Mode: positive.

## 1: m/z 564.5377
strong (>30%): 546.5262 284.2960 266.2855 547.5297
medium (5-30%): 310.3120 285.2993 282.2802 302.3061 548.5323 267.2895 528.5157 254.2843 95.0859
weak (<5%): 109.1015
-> Precursor loses H2O to 546.5262, 2 H2O to 528.5157. The ion is C36H70NO3+. Retention 670 s.

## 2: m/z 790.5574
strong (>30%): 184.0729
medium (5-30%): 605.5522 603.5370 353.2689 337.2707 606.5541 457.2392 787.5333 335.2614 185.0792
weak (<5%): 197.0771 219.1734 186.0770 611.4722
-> Likely formula C42H80NO10P ([M+H]+, ion C42H81NO10P+). This scan alone may not settle the call. (p = 0.76). Retention 536 s.

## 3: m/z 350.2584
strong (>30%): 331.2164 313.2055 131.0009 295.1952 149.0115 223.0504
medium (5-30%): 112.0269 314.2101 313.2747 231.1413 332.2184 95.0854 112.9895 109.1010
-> Fragments with one fitting formula: 109.1010 C8H13+, 95.0854 C7H11+. Retention 508 s.

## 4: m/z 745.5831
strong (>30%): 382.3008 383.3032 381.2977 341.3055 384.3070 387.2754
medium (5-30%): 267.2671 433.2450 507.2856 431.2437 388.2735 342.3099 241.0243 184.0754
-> No annotation. Retention 549 s.

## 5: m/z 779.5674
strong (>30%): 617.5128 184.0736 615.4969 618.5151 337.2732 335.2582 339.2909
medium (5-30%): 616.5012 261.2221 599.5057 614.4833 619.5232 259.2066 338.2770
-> Precursor loses C6H10O5 to 617.5128. Retention 567 s.

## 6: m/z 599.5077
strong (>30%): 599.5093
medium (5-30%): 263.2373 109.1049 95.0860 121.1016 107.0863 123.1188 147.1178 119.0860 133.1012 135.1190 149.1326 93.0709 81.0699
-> Fragments with one fitting formula: 149.1326 C11H17+, 133.1012 C10H13+, 121.1016 C9H13+, 81.0699 C6H9+. Retention 698 s.

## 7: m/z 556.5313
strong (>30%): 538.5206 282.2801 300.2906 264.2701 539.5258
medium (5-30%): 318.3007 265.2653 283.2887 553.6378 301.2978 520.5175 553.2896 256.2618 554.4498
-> Precursor loses H2O to 538.5206. Probably Cer 34:0;O3, C34H69NO4, as [M+H]+. Retention 658 s.

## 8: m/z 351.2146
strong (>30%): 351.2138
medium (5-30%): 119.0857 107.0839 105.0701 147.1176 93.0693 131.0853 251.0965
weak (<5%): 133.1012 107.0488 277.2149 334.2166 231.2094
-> Precursor loses C2H2O3 to 277.2149. Best ion formula, uncertain: C18H32NaO5+. (p = 0.56). Retention 305 s.

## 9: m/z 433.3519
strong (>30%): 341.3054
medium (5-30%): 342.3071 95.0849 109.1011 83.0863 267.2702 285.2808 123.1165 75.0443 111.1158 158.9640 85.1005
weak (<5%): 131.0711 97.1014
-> Fragment formulas: 341.3054 C21H41O3+, 123.1165 C9H15+, 109.1011 C8H13+, 95.0849 C7H11+, 83.0863 C6H11+, 75.0443 C3H7O2+. [M+H]+ of C24H48O6; a weak lead is 3-(2,3-Dihydroxypropoxy)-2-hydroxypropyl stearate, CCCCCCCCCCCCCCCCCC(=O)OCC(O)COCC(O)CO or something close to it. Likely class: Glycerolipids. (p = 0.55). Retention 528 s.
Structure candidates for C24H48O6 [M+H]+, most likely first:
- 3-(2,3-Dihydroxypropoxy)-2-hydroxypropyl stearate, CCCCCCCCCCCCCCCCCC(=O)OCC(O)COCC(O)CO (55%)
- [2-(2,3-dihydroxypropoxy)-3-hydroxypropyl] octadecanoate, CCCCCCCCCCCCCCCCCC(=O)OCC(CO)OCC(O)CO (9%)
- CC(C)CCCCCCCCCCCCCCC(=O)OCC(O)COCC(O)CO (4%)
- CCCCCCCCCCCCCCCCCC(=O)OC(CO)COCC(O)CO (3%)
- not listed (29%)

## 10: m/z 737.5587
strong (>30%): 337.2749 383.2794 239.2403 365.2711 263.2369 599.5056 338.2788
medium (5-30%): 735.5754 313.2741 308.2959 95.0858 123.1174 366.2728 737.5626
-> Fragments with one fitting formula: 95.0858 C7H11+. Retention 661 s.

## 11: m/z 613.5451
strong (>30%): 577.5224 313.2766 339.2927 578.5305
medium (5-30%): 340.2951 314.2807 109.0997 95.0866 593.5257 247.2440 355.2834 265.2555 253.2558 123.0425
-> Precursor loses 2 H2O to 577.5224. Retention 677 s.

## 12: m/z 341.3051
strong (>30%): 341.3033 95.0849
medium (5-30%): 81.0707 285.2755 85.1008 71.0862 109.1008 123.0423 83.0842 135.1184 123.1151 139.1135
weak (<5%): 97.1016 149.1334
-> Tentatively the lipid MG 18:0 (C21H42O4, [M+H-H2O]+). This ion alone may not settle the call. (p = 0.58). Retention 549 s.

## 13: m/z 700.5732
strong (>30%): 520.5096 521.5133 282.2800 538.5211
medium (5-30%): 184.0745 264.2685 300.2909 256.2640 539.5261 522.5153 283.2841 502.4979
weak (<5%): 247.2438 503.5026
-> Precursor loses C6H10O5 to 538.5211, C6H12O6 to 520.5096. Tentatively the lipid HexCer 34:1;O2 (C40H77NO8, [M+H]+). Retention 617 s.

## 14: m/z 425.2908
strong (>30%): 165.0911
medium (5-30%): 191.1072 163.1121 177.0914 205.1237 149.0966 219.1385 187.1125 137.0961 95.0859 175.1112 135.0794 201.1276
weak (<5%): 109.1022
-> Fragments with one fitting formula: 165.0911 C10H13O2+, 163.1121 C11H15O+, 137.0961 C9H13O+, 95.0859 C7H11+. Retention 642 s.

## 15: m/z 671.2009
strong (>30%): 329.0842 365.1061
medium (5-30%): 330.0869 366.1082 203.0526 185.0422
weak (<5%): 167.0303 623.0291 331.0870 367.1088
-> Fragment formulas: 365.1061 C12H22NaO11+, 329.0842 C12H18NaO9+, 203.0526 C6H12NaO6+, 185.0422 C6H10NaO5+. Likely formula C24H40O20 ([M+Na]+, ion C24H40NaO20+). (p = 0.89). Retention 21 s.

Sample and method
Source given for the study: food metagenome
Instrument: maXis
Preparation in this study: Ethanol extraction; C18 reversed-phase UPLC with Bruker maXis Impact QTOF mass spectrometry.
Method: C18 RP-UPLC, Bruker maXis Impact QTOF
Extract: ethanol
Material: food
Study: ONR - Human Diet - QTOF
Tags: food
MassIVE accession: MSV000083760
